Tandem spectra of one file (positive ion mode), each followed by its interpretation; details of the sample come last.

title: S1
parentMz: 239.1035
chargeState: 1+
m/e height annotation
123.055 999 C6H7N2O+ (C5H8O3 lost)
124.039 150 C6H6NO2+ (C5H9NO2 lost)
207.076 98 C10H11N2O3+ (CH4O lost)
106.029 62 C6H4NO+ (C5H11NO3 lost)
192.045 46
239.102 40 C11H15N2O4+ (precursor)
117.055 36
125.903 35
124.059 33
89.946 32
END
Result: Likely formula C11H14N2O4 ([M+H]+, ion C11H15N2O4+). (p = 0.85). Observed at 1.1 min.

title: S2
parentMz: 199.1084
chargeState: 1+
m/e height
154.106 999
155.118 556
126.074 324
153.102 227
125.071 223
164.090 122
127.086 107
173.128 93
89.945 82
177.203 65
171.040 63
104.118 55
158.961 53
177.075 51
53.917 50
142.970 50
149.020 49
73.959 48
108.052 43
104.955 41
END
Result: Tentative composition C9H15N2O3+. Much of the strong signal is not assigned to this ion. Observed at 1.9 min.

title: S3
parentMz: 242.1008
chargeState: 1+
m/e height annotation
153.052 999 C6H10NaO3+ (C3H7NO2 lost)
194.079 566 C8H13NNaO3+ (CH4O2 lost)
112.037 409 C3H7NNaO2+ (C6H10O3 lost)
171.062 159 C6H12NaO4+ (C3H5NO lost)
220.104 97
89.943 78
237.029 75
101.875 68
229.191 68
222.886 63
120.135 61
56.923 55
158.099 53
END
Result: Tentatively pantothenic acid, CC(C)(CO)C(O)C(=O)NCCC(=O)O (C9H17NO5, [M+Na]+). Likely class: Organooxygen compounds. (p = 0.68). Observed at 2.3 min.
Chance of each structure for C9H17NO5 [M+Na]+: pantothenic acid, CC(C)(CO)C(O)C(=O)NCCC(=O)O (68%) | 2-[(2,4-dihydroxy-3,3-dimethylbutanoyl)amino]propanoic acid, CC(NC(=O)C(O)C(C)(C)CO)C(=O)O (4%) | none of these (28%)

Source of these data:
Source given for the study: Actinobacteria
Title: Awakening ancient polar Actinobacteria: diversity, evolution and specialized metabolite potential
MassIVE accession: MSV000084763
